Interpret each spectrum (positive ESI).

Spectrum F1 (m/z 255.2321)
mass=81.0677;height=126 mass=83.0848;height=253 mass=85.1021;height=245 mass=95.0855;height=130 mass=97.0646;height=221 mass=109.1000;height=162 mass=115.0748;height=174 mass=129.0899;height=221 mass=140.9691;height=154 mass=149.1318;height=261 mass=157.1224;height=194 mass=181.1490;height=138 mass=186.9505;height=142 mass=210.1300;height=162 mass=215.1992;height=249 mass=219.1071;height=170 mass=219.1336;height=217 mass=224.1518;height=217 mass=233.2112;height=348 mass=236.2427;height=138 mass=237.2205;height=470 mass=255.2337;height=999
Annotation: Composition C16H31O2+; not identified further. Some main peaks are unassigned, so the spectrum may be mixed. It comes off at 9.2 min.

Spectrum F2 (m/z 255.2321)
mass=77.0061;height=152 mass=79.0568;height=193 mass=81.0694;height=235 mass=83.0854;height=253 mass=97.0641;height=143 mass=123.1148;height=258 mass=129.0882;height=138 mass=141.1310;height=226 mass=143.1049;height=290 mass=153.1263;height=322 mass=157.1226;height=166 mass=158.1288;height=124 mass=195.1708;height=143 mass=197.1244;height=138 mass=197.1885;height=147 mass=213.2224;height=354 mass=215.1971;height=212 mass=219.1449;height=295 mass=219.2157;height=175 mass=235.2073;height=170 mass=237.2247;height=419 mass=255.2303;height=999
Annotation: Composition C16H31O2+; not identified further. Some main peaks are unassigned, so the spectrum may be mixed. It comes off at 9.2 min.

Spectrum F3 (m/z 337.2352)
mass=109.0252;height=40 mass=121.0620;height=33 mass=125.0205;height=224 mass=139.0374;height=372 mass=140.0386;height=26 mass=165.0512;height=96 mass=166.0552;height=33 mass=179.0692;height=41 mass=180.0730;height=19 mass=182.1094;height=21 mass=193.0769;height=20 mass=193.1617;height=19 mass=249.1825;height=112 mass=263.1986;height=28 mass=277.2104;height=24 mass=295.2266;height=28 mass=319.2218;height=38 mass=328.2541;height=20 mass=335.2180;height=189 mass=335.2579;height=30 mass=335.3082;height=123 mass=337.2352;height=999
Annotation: Ion formula probably C18H34NaO4+. It comes off at 9.2 min.
Fragment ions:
109.0252 C4H6NaO2+
121.0620 C6H10NaO+
125.0205 C4H6NaO3+
139.0374 C5H8NaO3+
165.0512 C7H10NaO3+
249.1825 C14H26NaO2+
263.1986 C15H28NaO2+
337.2352 C18H34NaO4+ precursor

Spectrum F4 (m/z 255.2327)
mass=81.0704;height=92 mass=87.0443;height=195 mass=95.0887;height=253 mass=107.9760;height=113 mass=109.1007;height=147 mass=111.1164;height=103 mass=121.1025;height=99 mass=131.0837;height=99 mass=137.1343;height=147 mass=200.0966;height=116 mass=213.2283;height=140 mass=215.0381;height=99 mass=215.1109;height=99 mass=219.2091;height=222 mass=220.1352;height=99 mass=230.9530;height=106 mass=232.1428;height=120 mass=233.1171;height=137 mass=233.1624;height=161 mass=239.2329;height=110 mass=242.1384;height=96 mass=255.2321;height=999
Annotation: Ion formula probably C16H31O2+. It comes off at 9.2 min.

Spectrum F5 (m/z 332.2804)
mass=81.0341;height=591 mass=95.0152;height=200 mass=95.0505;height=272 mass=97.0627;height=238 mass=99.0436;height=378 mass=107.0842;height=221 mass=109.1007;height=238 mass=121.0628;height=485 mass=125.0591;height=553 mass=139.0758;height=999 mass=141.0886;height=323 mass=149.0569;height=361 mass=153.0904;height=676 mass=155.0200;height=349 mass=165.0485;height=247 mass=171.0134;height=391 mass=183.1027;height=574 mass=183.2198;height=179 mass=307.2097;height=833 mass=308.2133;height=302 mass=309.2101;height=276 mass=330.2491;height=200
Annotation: Low-mass fragments fit 95.0505 C6H7O+. It comes off at 9.3 min.

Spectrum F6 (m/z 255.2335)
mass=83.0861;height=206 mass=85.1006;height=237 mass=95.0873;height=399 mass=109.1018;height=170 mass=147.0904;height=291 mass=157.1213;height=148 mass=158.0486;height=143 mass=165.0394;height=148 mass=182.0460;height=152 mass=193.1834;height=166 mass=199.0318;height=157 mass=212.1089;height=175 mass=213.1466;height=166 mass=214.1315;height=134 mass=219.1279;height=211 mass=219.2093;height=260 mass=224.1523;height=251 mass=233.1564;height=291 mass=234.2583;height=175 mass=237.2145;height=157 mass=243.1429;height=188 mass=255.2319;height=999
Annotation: Ion formula probably C16H31O2+. A better scan would help confirm this. Some main peaks are unassigned, so the spectrum may be mixed. It comes off at 9.3 min.

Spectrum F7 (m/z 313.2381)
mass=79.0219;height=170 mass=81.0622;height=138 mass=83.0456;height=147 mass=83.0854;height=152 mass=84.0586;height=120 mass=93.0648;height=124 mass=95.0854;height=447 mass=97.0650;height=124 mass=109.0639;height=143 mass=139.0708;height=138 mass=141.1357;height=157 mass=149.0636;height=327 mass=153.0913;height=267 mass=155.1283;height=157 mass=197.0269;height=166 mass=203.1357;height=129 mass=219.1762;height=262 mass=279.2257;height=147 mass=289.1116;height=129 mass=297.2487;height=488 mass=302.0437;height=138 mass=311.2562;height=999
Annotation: Low-mass fragments fit 95.0854 C7H11+, 83.0854 C6H11+. It comes off at 9.3 min.

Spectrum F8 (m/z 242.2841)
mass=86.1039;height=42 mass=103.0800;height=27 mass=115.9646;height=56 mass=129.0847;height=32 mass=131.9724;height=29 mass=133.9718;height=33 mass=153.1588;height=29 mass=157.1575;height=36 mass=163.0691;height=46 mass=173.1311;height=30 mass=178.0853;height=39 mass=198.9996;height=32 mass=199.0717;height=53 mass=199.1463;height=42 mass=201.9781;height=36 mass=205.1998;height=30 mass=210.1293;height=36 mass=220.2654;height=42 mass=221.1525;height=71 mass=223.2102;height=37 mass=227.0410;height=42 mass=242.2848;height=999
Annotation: Ion formula probably C16H36N+. It comes off at 9.3 min.

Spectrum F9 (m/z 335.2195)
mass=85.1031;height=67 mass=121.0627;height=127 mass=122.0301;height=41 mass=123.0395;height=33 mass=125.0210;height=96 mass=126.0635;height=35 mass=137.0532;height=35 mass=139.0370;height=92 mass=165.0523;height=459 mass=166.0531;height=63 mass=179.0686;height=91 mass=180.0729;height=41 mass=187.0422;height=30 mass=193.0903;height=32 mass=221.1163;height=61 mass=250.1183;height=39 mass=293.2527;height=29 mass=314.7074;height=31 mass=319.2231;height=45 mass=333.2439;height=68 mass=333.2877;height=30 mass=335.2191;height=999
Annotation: Ion formula probably C18H32NaO4+. It comes off at 9.4 min.
Fragment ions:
121.0627 C6H10NaO+
125.0210 C4H6NaO3+
139.0370 C5H8NaO3+
165.0523 C7H10NaO3+
179.0686 C8H12NaO3+
221.1163 C11H18NaO3+
335.2191 C18H32NaO4+ precursor

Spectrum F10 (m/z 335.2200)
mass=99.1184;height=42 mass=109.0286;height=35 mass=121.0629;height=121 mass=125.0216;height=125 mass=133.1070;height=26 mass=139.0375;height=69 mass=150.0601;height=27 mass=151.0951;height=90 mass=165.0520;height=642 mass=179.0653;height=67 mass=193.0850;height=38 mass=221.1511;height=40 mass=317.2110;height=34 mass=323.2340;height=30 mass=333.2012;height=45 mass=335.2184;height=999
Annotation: Ion formula probably C18H32NaO4+. It comes off at 9.4 min.
Fragment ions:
109.0286 C6H5O2+
121.0629 C6H10NaO+
125.0216 C4H6NaO3+
139.0375 C5H8NaO3+
165.0520 C7H10NaO3+
193.0850 C9H14NaO3+
221.1511 C12H22NaO2+
317.2110 C18H30NaO3+
335.2184 C18H32NaO4+ precursor

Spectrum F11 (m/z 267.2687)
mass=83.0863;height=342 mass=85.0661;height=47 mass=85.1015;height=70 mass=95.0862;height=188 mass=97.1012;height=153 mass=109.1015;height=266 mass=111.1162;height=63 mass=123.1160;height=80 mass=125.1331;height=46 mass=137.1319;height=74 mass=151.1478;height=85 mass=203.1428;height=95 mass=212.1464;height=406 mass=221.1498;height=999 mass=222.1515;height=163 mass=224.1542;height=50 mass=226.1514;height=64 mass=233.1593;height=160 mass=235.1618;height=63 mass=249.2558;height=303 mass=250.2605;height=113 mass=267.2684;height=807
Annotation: Composition C18H35O+; not identified further. It comes off at 9.4 min.

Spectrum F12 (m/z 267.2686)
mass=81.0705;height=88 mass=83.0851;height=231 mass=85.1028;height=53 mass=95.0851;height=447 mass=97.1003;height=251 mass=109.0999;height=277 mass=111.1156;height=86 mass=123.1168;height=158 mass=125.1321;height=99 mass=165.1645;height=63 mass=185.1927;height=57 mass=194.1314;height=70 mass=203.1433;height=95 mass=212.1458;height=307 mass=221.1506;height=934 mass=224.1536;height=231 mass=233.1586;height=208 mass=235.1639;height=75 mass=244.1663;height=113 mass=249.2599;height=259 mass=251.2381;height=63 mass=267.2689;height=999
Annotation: Composition C18H35O+; not identified further. It comes off at 9.4 min.

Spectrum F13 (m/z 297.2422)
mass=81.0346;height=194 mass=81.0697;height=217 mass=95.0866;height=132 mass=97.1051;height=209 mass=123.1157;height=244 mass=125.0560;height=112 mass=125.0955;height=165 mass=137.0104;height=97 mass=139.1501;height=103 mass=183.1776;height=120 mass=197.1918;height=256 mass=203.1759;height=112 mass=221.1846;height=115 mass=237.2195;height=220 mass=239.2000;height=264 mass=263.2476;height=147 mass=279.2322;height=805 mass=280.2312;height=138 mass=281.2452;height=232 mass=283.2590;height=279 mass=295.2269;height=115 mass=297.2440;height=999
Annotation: Composition C18H33O3+; not identified further. It comes off at 9.4 min.

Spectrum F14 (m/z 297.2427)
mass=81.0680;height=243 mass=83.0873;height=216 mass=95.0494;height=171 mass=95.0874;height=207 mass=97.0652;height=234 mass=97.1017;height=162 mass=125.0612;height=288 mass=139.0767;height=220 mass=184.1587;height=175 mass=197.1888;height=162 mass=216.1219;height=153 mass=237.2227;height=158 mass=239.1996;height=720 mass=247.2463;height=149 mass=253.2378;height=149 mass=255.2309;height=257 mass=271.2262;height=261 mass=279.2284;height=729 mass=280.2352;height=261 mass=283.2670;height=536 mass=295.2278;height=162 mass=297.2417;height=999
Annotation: Composition C18H33O3+; not identified further. It comes off at 9.5 min.

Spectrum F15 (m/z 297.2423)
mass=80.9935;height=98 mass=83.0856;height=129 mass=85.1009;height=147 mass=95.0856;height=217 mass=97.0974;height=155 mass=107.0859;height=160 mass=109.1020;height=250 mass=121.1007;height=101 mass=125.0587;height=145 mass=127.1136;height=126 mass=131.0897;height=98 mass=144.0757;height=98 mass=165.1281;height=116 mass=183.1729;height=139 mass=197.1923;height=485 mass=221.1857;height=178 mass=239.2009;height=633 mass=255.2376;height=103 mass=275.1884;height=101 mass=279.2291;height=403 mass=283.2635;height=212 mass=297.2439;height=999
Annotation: Composition C18H33O3+; not identified further. It comes off at 9.5 min.

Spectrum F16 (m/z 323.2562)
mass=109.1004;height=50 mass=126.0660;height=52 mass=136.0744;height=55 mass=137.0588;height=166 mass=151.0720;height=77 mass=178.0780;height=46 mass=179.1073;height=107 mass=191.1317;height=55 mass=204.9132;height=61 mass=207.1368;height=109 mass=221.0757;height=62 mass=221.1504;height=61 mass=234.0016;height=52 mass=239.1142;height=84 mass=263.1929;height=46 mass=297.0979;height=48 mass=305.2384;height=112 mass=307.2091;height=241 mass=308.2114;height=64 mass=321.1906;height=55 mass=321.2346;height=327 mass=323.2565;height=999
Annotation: Ion formula probably C20H35O3+. A better scan would help confirm this. It comes off at 9.5 min.

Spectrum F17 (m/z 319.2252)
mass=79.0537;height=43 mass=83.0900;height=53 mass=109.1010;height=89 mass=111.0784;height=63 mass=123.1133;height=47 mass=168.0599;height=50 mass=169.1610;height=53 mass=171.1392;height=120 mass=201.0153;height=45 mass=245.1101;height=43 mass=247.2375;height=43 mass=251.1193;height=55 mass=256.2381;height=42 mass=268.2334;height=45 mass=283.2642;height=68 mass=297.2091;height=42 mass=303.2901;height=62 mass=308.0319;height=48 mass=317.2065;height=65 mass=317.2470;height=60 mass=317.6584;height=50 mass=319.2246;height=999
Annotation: Low-mass fragments fit 171.1392 C10H19O2+, 109.1010 C8H13+. It comes off at 9.6 min.

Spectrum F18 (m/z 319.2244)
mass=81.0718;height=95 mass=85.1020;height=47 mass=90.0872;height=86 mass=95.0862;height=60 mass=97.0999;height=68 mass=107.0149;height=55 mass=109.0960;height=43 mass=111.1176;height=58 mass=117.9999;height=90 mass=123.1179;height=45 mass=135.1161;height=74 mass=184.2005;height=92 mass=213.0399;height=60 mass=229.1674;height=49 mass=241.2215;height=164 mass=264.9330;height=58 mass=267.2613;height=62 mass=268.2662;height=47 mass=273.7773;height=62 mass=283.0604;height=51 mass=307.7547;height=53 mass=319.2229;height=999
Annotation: Low-mass fragments fit 123.1179 C9H15+, 111.1176 C8H15+, 95.0862 C7H11+, 85.1020 C6H13+. It comes off at 9.6 min.

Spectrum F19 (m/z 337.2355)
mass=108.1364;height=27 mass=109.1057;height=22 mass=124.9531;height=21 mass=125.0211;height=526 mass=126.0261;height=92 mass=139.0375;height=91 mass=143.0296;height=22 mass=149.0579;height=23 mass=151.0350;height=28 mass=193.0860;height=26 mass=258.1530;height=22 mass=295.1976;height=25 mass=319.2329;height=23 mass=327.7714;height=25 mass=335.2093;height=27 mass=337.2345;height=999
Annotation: Ion formula probably C18H34NaO4+. It comes off at 9.6 min.
Fragment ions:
125.0211 C4H6NaO3+
139.0375 C5H8NaO3+
149.0579 C7H10NaO2+
337.2345 C18H34NaO4+ precursor

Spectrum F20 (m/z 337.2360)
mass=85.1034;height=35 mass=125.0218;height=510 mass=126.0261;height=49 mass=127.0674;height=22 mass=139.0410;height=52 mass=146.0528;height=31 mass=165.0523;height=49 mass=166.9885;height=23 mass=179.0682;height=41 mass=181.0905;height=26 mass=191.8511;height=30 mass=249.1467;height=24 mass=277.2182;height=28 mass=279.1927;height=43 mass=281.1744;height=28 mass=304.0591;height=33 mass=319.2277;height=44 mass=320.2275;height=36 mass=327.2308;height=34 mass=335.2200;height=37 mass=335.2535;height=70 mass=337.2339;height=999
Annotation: Ion formula probably C18H34NaO4+. It comes off at 9.7 min.
Fragment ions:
125.0218 C4H6NaO3+
165.0523 C7H10NaO3+
179.0682 C8H12NaO3+
249.1467 C13H22NaO3+
277.2182 C18H29O2+
279.1927 C15H28NaO3+
281.1744 C14H26NaO4+
337.2339 C18H34NaO4+ precursor

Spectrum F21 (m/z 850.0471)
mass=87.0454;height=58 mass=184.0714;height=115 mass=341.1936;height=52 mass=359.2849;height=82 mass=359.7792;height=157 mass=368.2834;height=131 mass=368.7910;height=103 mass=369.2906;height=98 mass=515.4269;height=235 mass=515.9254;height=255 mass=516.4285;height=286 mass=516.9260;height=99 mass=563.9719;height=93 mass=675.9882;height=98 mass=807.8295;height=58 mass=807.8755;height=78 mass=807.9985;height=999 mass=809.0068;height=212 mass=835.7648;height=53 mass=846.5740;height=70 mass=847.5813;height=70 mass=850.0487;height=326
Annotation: Mass differences fit C3H6 to 807.9985. Low-mass fragments fit 87.0454 C4H7O2+. It comes off at 9.7 min.

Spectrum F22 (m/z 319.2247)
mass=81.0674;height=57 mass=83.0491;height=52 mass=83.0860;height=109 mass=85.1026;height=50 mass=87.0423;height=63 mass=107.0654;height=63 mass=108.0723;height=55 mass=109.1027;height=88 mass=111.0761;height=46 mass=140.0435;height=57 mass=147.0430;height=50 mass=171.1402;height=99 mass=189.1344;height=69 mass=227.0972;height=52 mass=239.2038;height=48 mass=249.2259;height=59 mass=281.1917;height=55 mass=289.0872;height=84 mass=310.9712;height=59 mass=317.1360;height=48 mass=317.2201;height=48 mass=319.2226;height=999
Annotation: Ion formula probably C18H32NaO3+. This ion alone may not settle the call. It comes off at 9.7 min.

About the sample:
Acquired on: maXis
Run type: blank
Title: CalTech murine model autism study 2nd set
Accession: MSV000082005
